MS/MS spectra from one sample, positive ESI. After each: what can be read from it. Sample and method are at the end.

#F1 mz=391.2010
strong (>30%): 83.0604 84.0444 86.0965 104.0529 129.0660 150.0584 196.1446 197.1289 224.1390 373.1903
Tentatively Gln-Leu-Met, CSCCC(NC(=O)C(CC(C)C)NC(=O)C(N)CCC(N)=O)C(=O)O or a related isomer (C16H30N4O5S, [M+H]+). Class: Polypeptides. (p = 0.52). Elutes at 219 s.
Candidates for C16H30N4O5S [M+H]+, with the chance of each: Gln-Leu-Met, CSCCC(NC(=O)C(CC(C)C)NC(=O)C(N)CCC(N)=O)C(=O)O, p=18% | Gln-Ile-Met, CCC(C)C(NC(=O)C(N)CCC(N)=O)C(=O)NC(CCSC)C(=O)O, p=14% | not listed, p=68%
Fragment ions: 373.1903 C16H29N4O4S+ loss of H2O | 224.1390 C11H18N3O2+ | 197.1289 C10H17N2O2+ | 196.1446 C10H18N3O+ | 150.0584 C5H12NO2S+ | 129.0660 C5H9N2O2+ | 104.0529 C4H10NS+ | 86.0965 C5H12N+ | 84.0444 C4H6NO+ | 83.0604 C4H7N2+

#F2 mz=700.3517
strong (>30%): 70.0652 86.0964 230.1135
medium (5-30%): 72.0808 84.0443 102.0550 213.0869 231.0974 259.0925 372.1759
Tentatively CCC(C)C(NC(=O)C(CCC(=O)O)NC(=O)C(N)CCC(=O)O)C(=O)NC(C(=O)N1CCCC1C(=O)NC(CC(N)=O)C(=O)O)C(C)C or a related isomer (C30H49N7O12, [M+H]+). Class: Carboxylic acids and derivatives. (p = 0.54). Elutes at 223 s.
Candidates for C30H49N7O12 [M+H]+, with the chance of each: CCC(C)C(NC(=O)C(CCC(=O)O)NC(=O)C(N)CCC(=O)O)C(=O)NC(C(=O)N1CCCC1C(=O)NC(CC(N)=O)C(=O)O)C(C)C, p=54% | not listed, p=46%
Fragment ions: 259.0925 C10H15N2O6+ | 231.0974 C9H15N2O5+ | 230.1135 C9H16N3O4+ | 213.0869 C9H13N2O4+ | 102.0550 C4H8NO2+ | 86.0964 C5H12N+ | 84.0443 C4H6NO+ | 72.0808 C4H10N+ | 70.0652 C4H8N+

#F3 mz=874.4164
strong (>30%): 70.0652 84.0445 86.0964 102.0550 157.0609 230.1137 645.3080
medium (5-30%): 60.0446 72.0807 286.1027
Likely formula C36H59N9O16 ([M+H]+, ion C36H60N9O16+). Class: Carboxylic acids and derivatives. (p = 0.90). Elutes at 225 s.
Fragment ions: 286.1027 C11H16N3O6+ | 230.1137 C9H16N3O4+ | 157.0609 C6H9N2O3+ | 102.0550 C4H8NO2+ | 86.0964 C5H12N+ | 84.0445 C4H6NO+ | 72.0807 C4H10N+ | 70.0652 C4H8N+ | 60.0446 C2H6NO+

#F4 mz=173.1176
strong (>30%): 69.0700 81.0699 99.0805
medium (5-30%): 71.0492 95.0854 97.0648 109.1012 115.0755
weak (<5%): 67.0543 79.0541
Likely formula C9H16O3 ([M+H]+, ion C9H17O3+). (p = 0.74). Elutes at 224 s.
Fragment ions: 115.0755 C6H11O2+ loss of C3H6O | 109.1012 C8H13+ loss of CH2O2 + H2O | 99.0805 C6H11O+ loss of C3H6O2 | 97.0648 C6H9O+ loss of C3H8O2 | 95.0854 C7H11+ loss of C2H6O3 | 81.0699 C6H9+ loss of C3H8O3 | 79.0541 C6H7+ loss of C3H10O3 | 71.0492 C4H7O+ | 69.0700 C5H9+ | 67.0543 C5H7+

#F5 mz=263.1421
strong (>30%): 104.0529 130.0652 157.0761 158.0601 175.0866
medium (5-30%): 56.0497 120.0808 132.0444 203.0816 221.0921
The ion is C11H23N2O3S+. A better scan would help confirm this. Elutes at 221 s.

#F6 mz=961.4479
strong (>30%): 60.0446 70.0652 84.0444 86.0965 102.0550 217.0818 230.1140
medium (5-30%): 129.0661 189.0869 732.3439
Tentatively CCC(C)C(NC(=O)C(CCC(=O)O)NC(=O)C(CCC(=O)O)NC(=O)C(CO)NC(=O)C(CO)NC(=O)C(N)CO)C(=O)NC(C(=O)N1CCCC1C(=O)NC(CC(N)=O)C(=O)O)C(C)C or a related isomer (C39H64N10O18, [M+H]+). Class: Carboxylic acids and derivatives. (p = 0.52). Elutes at 219 s.
Candidates for C39H64N10O18 [M+H]+, with the chance of each: CCC(C)C(NC(=O)C(CCC(=O)O)NC(=O)C(CCC(=O)O)NC(=O)C(CO)NC(=O)C(CO)NC(=O)C(N)CO)C(=O)NC(C(=O)N1CCCC1C(=O)NC(CC(N)=O)C(=O)O)C(C)C, p=12% | CC(C)CC(NC(=O)C(CCC(=O)O)NC(=O)C(CCC(=O)O)NC(=O)C(CO)NC(=O)C(CO)NC(=O)C(N)CO)C(=O)NC(C(=O)N1CCCC1C(=O)NC(CC(N)=O)C(=O)O)C(C)C (in silico), p=3% | not listed, p=85%
Fragment ions: 217.0818 C8H13N2O5+ | 189.0869 C7H13N2O4+ | 129.0661 C5H9N2O2+ | 102.0550 C4H8NO2+ | 86.0965 C5H12N+ | 84.0444 C4H6NO+ | 70.0652 C4H8N+ | 60.0446 C2H6NO+

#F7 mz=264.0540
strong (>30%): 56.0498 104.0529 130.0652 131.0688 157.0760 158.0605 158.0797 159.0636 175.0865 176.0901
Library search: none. Formula: undetermined. Low-mass fragments fit 157.0760 C10H9N2+, 130.0652 C9H8N+, 56.0498 C3H6N+. Elutes at 223 s.

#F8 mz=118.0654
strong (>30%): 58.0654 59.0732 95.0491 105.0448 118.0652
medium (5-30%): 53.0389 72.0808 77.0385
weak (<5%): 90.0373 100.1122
The ion is C8H8N+. Elutes at 222 s.

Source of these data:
Organism: Mus musculus
Instrument: Q Exactive
This injection: treatment: normal chow diet (control); health: healthy; extract: methanol-water (4:1); method: C18 reverse phase, positive ESI, Q Exactive; material: feces; time: day 61
Study: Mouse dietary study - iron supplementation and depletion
